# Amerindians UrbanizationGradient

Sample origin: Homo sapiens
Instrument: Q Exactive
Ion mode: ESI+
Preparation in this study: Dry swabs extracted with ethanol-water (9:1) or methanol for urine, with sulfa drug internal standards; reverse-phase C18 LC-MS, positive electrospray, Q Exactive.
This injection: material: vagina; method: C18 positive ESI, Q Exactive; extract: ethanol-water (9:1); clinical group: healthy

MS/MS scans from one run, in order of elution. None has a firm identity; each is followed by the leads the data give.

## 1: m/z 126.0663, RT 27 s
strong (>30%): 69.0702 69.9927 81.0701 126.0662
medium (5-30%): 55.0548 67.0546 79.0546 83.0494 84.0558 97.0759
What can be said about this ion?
Composition C5H8N3O+; not identified further. A better scan would help confirm this.

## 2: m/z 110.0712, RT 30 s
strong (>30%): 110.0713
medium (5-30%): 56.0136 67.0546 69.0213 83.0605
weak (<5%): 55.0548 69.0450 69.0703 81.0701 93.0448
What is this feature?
Ion C5H8N3+, likely [M+H]+ of C5H7N3; structure open.

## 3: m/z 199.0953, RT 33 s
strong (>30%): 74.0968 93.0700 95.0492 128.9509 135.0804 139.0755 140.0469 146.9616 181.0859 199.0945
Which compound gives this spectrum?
Mass differences fit H2O to 181.0859. Fragments with one fitting formula: 95.0492 C6H7O+, 93.0700 C7H9+.

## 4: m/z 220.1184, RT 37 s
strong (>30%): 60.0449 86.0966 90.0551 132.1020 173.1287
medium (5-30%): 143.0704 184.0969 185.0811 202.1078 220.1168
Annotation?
[M+H]+ of C9H17NO5, probably pantothenic acid, CC(C)(CO)C(O)C(=O)NCCC(=O)O.
Annotated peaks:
  60.0449 C2H6NO+
  86.0966 C5H12N+
  90.0551 C3H8NO2+
  132.1020 C6H14NO2+
  143.0704 C7H11O3+
  184.0969 C9H14NO3+
  185.0811 C9H13O4+
  202.1078 C9H16NO4+
  220.1168 C9H18NO5+ precursor
Chance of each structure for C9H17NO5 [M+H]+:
  pantothenic acid, CC(C)(CO)C(O)C(=O)NCCC(=O)O, p=80%
  none of these, p=20%

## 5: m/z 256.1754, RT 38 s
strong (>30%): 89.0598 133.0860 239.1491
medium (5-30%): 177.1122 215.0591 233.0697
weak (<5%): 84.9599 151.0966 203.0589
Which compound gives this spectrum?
[M+NH4]+ of C10H22O6, probably pentaethylene glycol, OCCOCCOCCOCCOCCO.
Annotated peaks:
  89.0598 C4H9O2+
  133.0860 C6H13O3+
  151.0966 C6H15O4+
  177.1122 C8H17O4+
  239.1491 C10H23O6+
Chance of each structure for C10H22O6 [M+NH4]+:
  pentaethylene glycol, OCCOCCOCCOCCOCCO, p=89%
  none of these, p=11%

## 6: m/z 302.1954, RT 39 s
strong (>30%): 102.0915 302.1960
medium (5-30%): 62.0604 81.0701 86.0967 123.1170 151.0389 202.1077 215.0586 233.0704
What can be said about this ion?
Ion formula probably C15H28NO5+.
Annotated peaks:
  62.0604 C2H8NO+
  81.0701 C6H9+
  86.0967 C5H12N+
  102.0915 C5H12NO+
  123.1170 C9H15+
  151.0389 C8H7O3+
  202.1077 C9H16NO4+
  302.1960 C15H28NO5+ precursor
Chance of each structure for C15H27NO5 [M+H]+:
  CC1(C)CC(O)CC(C)(C)N1CCOC(=O)CCC(=O)O, p=41%
  CC1(C)CC(OC(=O)CCC(=O)O)CC(C)(C)N1CCO, p=8%
  none of these, p=51%

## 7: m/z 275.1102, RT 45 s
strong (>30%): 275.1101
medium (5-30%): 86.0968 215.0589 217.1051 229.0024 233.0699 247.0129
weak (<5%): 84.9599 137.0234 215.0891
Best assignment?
Mass differences fit C2H4O2 to 215.0891. Fragments with one fitting formula: 86.0968 C5H12N+. Commonly read as 86.0968 (leucine or isoleucine immonium), though other structures fit.

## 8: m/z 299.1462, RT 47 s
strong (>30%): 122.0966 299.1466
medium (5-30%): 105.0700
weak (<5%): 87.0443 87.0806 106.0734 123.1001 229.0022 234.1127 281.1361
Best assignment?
Ion formula probably C11H19N6O4+. This ion alone may not settle the call.
Annotated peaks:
  87.0443 C4H7O2+
  87.0806 C5H11O+
  122.0966 C8H12N+
  281.1361 C11H17N6O3+
  299.1466 C11H19N6O4+ precursor

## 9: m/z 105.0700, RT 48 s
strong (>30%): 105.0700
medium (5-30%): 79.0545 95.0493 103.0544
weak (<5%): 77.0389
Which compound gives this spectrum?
Composition C8H9+; not identified further.

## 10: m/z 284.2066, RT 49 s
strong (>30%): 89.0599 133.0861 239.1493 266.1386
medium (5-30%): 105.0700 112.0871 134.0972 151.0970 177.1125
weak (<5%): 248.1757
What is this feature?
Tentatively 3,6,9,12,15-Pentaoxaheptadecan-1-ol, CCOCCOCCOCCOCCOCCO (C12H26O6, [M+NH4]+). Likely class: Organooxygen compounds.
Annotated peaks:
  89.0599 C4H9O2+
  105.0700 C8H9+
  133.0861 C6H13O3+
  151.0970 C6H15O4+
  239.1493 C10H23O6+
Chance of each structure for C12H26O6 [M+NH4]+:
  3,6,9,12,15-Pentaoxaheptadecan-1-ol, CCOCCOCCOCCOCCOCCO, p=52%
  none of these, p=48%

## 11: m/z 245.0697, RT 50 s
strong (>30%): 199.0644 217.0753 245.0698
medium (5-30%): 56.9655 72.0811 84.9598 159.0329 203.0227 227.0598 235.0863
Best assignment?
Likely metal adduct ion.

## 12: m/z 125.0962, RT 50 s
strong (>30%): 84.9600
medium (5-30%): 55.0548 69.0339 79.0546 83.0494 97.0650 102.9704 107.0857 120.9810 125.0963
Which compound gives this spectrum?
Ion formula probably C8H13O+. Possibly formed in the source. Much of the strong signal is not assigned to this ion.

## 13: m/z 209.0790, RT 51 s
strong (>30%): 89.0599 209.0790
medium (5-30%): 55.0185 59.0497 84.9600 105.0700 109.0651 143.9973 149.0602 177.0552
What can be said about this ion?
Ion C9H14NaO4+, likely [M+Na]+ of C9H14O4; structure open. This ion alone may not settle the call.
Annotated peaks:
  55.0185 C3H3O+
  59.0497 C3H7O+
  89.0599 C4H9O2+
  105.0700 C8H9+
  109.0651 C7H9O+
  149.0602 C9H9O2+
  209.0790 C9H14NaO4+ precursor

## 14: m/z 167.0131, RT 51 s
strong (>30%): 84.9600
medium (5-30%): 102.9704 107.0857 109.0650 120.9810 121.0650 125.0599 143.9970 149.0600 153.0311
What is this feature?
Reads as calcium adduct ion (CaC5H7N2O2+). A better scan would help confirm this.

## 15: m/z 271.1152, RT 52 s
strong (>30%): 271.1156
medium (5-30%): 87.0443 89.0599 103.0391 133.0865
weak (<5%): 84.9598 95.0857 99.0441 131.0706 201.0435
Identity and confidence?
Ion C11H20NaO6+, likely [M+Na]+ of C11H20O6; structure open.
Annotated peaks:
  87.0443 C4H7O2+
  89.0599 C4H9O2+
  95.0857 C7H11+
  99.0441 C5H7O2+
  103.0391 C4H7O3+
  131.0706 C6H11O3+
  133.0865 C6H13O3+
  271.1156 C11H20NaO6+ precursor
Chance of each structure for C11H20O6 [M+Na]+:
  C=C(C)C1(O)C(OC)C(OC)COC1(O)CO, p=6%
  COC1CC2C(O)C(O)C(C)(O)C2C(OC)O1 (in silico), p=4%
  none of these, p=90%

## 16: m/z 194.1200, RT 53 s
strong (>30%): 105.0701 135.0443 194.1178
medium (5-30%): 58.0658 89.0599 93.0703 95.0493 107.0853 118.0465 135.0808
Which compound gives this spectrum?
Fragments with one fitting formula: 89.0599 C4H9O2+, 58.0658 C3H8N+. Commonly read as 89.0599 (polyethylene glycol unit), though other structures fit.

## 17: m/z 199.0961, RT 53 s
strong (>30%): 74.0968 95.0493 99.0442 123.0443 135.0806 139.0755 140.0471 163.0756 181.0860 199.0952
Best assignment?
Mass differences fit H2O to 181.0860, 2 H2O to 163.0756, C2H4O2 to 139.0755. Fragments with one fitting formula: 123.0443 C7H7O2+, 99.0442 C5H7O2+, 95.0493 C6H7O+.

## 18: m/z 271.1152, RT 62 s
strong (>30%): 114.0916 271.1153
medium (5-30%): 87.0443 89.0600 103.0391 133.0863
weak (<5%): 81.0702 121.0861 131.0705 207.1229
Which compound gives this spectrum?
Ion C11H20NaO6+, likely [M+Na]+ of C11H20O6; structure open.
Annotated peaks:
  81.0702 C6H9+
  87.0443 C4H7O2+
  89.0600 C4H9O2+
  103.0391 C4H7O3+
  131.0705 C6H11O3+
  133.0863 C6H13O3+
  207.1229 C9H19O5+
  271.1153 C11H20NaO6+ precursor

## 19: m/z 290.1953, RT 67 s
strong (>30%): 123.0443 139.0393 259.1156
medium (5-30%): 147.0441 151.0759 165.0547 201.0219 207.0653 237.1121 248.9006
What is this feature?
No annotation.

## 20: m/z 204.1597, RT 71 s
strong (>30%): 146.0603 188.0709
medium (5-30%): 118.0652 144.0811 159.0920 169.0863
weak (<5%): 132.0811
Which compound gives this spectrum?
Composition C10H22NO3+; not identified further. A better scan would help confirm this. Much of the strong signal is not assigned to this ion.

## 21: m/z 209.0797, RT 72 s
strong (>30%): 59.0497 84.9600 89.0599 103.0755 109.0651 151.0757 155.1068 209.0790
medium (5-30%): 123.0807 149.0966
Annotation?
Fragments with one fitting formula: 149.0966 C10H13O+, 109.0651 C7H9O+, 103.0755 C5H11O2+, 89.0599 C4H9O2+, 59.0497 C3H7O+. Commonly read as 89.0599 (polyethylene glycol unit), though other structures fit.

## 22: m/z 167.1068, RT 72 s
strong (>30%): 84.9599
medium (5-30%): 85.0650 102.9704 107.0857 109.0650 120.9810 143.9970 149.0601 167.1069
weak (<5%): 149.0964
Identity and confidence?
Ion C10H15O2+, likely [M+H]+ of C10H14O2; structure open. Much of the strong signal is not assigned to this ion.

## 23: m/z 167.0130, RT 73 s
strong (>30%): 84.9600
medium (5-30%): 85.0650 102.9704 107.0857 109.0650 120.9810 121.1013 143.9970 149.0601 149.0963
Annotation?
Reads as calcium adduct ion (CaC5H7N2O2+). A better scan would help confirm this.

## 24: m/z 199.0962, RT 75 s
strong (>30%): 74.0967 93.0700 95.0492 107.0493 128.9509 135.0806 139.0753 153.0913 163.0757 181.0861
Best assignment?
Ion C10H15O4+, likely [M+H]+ of C10H14O4; structure open. A better scan would help confirm this.
Annotated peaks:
  93.0700 C7H9+
  95.0492 C6H7O+
  107.0493 C7H7O+
  139.0753 C8H11O2+
  153.0913 C9H13O2+
  163.0757 C10H11O2+
  181.0861 C10H13O3+
Chance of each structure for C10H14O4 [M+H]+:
  1-(2-methyl-5-oxooxolan-2-yl)pentane-1,4-dione, CC(=O)CCC(=O)C1(C)CCC(=O)O1, p=21%
  none of these, p=79%

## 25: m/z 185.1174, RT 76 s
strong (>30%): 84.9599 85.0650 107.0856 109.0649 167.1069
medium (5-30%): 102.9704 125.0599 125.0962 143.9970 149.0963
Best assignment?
Ion C10H17O3+, likely [M+H]+ of C10H16O3; structure open.
Annotated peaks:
  85.0650 C5H9O+
  107.0856 C8H11+
  109.0649 C7H9O+
  125.0599 C7H9O2+
  149.0963 C10H13O+
  167.1069 C10H15O2+

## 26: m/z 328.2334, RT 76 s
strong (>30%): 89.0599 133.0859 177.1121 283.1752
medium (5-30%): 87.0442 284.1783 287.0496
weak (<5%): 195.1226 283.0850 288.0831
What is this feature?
Tentatively CCOCCOCCOCCOCCOCCOCCO (C14H30O7, [M+NH4]+). Likely class: Organooxygen compounds.
Annotated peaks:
  87.0442 C4H7O2+
  89.0599 C4H9O2+
  133.0859 C6H13O3+
  177.1121 C8H17O4+
  195.1226 C8H19O5+
  283.1752 C12H27O7+
Chance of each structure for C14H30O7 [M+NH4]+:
  CCOCCOCCOCCOCCOCCOCCO, p=62%
  none of these, p=38%

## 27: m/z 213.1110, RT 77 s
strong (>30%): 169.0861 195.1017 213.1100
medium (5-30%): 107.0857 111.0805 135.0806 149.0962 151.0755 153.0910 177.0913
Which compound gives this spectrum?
Mass differences fit H2O to 195.1017, C2H4O2 to 153.0910, CH2O2 + H2O to 149.0962. Fragments with one fitting formula: 149.0962 C10H13O+, 111.0805 C7H11O+, 107.0857 C8H11+.

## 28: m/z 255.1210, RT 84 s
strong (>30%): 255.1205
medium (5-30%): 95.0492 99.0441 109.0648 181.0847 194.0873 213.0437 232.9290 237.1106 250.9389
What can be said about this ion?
Ion C11H20NaO5+, likely [M+Na]+ of C11H20O5; structure open.
Annotated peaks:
  95.0492 C6H7O+
  99.0441 C5H7O2+
  109.0648 C7H9O+
  181.0847 C8H14NaO3+
  237.1106 C11H18NaO4+
  255.1205 C11H20NaO5+ precursor

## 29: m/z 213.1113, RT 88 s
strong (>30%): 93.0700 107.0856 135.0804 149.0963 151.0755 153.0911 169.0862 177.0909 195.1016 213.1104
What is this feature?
Mass differences fit H2O to 195.1016, 2 H2O to 177.0909, C2H4O2 to 153.0911, CH2O2 + H2O to 149.0963. Fragments with one fitting formula: 149.0963 C10H13O+, 107.0856 C8H11+, 93.0700 C7H9+.

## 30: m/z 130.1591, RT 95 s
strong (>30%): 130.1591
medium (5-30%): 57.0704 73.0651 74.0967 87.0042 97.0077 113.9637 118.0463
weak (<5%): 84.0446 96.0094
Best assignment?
Ion formula probably C8H20N+.

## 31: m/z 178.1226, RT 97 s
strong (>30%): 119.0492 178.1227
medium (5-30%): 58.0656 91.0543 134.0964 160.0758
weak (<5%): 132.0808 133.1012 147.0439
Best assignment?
Ion C11H16NO+, likely [M]+ of C11H16NO; structure open.
Annotated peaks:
  58.0656 C3H8N+
  91.0543 C7H7+
  119.0492 C8H7O+
  132.0808 C9H10N+
  133.1012 C10H13+
  134.0964 C9H12N+
  178.1227 C11H16NO+ precursor
Chance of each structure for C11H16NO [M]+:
  (2-formylphenyl)methyl-trimethylazanium, C[N+](C)(C)Cc1ccccc1C=O, p=19%
  (3-formylphenyl)methyl-trimethylazanium, C[N+](C)(C)Cc1cccc(C=O)c1, p=5%
  trimethyl(phenacyl)azanium, C[N+](C)(C)CC(=O)c1ccccc1, p=3%
  none of these, p=73%

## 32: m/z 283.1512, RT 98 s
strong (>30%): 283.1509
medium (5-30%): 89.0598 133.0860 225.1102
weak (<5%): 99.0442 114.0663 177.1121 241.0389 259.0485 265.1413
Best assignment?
Ion formula probably C13H24NaO5+. A better scan would help confirm this.
Annotated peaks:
  89.0598 C4H9O2+
  99.0442 C5H7O2+
  133.0860 C6H13O3+
  177.1121 C8H17O4+
  225.1102 C10H18NaO4+
  265.1413 C13H22NaO4+
  283.1509 C13H24NaO5+ precursor

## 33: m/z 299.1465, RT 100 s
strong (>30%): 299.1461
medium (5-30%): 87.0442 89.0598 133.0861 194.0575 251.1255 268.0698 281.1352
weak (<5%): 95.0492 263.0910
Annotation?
Ion C13H24NaO6+, likely [M+Na]+ of C13H24O6; structure open.
Annotated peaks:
  87.0442 C4H7O2+
  89.0598 C4H9O2+
  95.0492 C6H7O+
  133.0861 C6H13O3+
  251.1255 C12H20NaO4+
  281.1352 C13H22NaO5+
  299.1461 C13H24NaO6+ precursor

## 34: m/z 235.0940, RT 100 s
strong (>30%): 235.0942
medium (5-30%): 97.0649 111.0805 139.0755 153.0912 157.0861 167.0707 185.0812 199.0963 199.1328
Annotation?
Fragments with one fitting formula: 157.0861 C8H13O3+, 111.0805 C7H11O+, 97.0649 C6H9O+.
